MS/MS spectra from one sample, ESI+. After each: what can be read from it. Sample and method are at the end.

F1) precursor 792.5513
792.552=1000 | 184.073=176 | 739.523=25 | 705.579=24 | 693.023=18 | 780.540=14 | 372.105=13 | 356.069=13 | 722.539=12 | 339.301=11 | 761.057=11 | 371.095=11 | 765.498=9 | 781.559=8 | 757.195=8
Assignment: Ion formula probably C45H79NO8P+. Class: Glycerophospholipids. tR 351 s.
Fragment ions: 184.073 C5H15NO4P+; 739.523 C42H76O8P+ loss of C3H3N; 792.552 C45H79NO8P+ (precursor)

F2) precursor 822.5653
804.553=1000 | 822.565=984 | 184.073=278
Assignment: Likely the lipid PC 38:6;O (C46H80NO9P, [M+H]+). tR 274 s.
Fragment ions: 184.073 C5H15NO4P+; 804.553 C46H79NO8P+ loss of H2O; 822.565 C46H81NO9P+ (precursor)

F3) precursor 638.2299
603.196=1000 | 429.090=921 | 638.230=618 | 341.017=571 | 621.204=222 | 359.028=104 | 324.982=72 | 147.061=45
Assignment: Reads as siloxane background ion. tR 272 s.

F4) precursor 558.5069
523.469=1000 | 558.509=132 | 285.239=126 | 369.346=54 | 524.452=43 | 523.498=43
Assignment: Ion formula C33H68NO5+; adduct and structure open. This scan alone may not settle the call. tR 446 s.

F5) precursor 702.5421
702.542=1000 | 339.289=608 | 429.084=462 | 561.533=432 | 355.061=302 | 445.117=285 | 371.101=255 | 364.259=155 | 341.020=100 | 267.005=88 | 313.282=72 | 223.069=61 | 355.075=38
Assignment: Ion formula C39H77NO7P+; adduct and structure open. tR 433 s.

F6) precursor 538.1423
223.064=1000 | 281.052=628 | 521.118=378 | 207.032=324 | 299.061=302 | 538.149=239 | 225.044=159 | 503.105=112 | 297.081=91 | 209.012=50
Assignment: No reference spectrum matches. No confident formula. Mass differences fit NH3 to 521.118, H2O + NH3 to 503.105. tR 264 s.

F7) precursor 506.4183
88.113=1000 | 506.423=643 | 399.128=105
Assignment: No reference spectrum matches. Candidate ion formulas, none certain: C31H56NO4+ (46% of fragment height). Fragments with one fitting formula: 88.113 C5H14N+. tR 299 s.

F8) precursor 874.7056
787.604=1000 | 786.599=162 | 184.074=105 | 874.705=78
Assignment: Ion formula probably C49H98N2O8P+. tR 417 s.

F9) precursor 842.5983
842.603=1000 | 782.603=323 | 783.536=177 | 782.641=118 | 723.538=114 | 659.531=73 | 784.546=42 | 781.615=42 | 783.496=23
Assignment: Ion formula probably C48H86NNaO7P+. Another ion of the same compound would help confirm this. tR 432 s.

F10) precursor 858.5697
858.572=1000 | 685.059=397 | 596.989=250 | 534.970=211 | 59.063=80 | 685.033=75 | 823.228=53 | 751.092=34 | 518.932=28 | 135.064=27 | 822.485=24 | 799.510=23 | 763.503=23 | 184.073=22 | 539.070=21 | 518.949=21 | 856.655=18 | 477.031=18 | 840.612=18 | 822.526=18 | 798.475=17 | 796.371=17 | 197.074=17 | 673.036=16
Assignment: Ion formula probably C50H76N5O7+. Another ion of the same compound would help confirm this. tR 325 s.

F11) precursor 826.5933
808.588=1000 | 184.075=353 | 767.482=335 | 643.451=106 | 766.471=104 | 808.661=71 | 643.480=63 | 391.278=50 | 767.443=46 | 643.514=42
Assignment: A weak lead: PC 38:4;O, C46H84NO9P, [M+H]+. This scan alone may not settle the call. tR 330 s.
Fragment ions: 184.075 C12H10NO+; 808.588 C46H83NO8P+ loss of H2O

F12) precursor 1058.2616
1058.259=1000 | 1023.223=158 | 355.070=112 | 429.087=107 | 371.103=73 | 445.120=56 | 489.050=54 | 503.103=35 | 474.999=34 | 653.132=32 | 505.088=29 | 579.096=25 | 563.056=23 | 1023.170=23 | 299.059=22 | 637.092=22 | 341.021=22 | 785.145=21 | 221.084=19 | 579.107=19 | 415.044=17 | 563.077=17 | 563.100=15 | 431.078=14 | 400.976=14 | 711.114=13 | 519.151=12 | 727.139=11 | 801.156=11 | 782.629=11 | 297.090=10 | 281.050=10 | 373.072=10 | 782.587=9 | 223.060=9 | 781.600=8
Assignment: Reads as siloxane background ion. This scan alone may not settle the call. tR 432 s.

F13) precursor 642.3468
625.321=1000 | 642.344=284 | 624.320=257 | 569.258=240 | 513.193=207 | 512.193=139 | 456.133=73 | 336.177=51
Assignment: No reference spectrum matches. Candidate ion formulas, none certain: C38H48F3KN3+ (84% of fragment height); C36H48F3N3O2P+ (84% of fragment height). Mass differences fit NH3 to 625.321. tR 288 s.

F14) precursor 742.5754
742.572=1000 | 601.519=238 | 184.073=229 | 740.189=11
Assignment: Likely formula C42H80NO7P ([M+H]+, ion C42H81NO7P+). Class: Glycerophospholipids. tR 392 s.
Fragment ions: 184.073 C5H15NO4P+; 601.519 C39H69O4+; 742.572 C42H81NO7P+ (precursor)

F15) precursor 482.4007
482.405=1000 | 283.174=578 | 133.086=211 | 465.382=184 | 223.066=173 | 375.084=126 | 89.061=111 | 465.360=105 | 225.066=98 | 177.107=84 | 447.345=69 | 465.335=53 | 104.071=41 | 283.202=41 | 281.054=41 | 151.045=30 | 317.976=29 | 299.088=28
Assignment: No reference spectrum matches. No confident formula. Fragments with one fitting formula: 104.071 C4H10NO2+, 89.061 C4H9O2+. tR 267 s.

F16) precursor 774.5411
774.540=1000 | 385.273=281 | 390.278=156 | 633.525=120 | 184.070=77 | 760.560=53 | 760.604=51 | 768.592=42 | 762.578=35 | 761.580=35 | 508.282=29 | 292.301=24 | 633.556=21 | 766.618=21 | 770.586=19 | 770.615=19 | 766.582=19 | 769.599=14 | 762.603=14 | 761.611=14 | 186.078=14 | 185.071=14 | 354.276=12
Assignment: Ion formula C45H77NO7P+; adduct and structure open. Class: Glycerophospholipids. This scan alone may not settle the call. tR 403 s.
Fragment ions: 292.301 C20H38N+; 354.276 C17H41NO4P+; 508.282 C27H43NO6P+; 633.525 C43H69O3+; 774.540 C45H77NO7P+ (precursor)

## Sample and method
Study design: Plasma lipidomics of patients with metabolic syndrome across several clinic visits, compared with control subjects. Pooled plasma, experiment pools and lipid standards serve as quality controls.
Sample: run type: pooled QC
Study: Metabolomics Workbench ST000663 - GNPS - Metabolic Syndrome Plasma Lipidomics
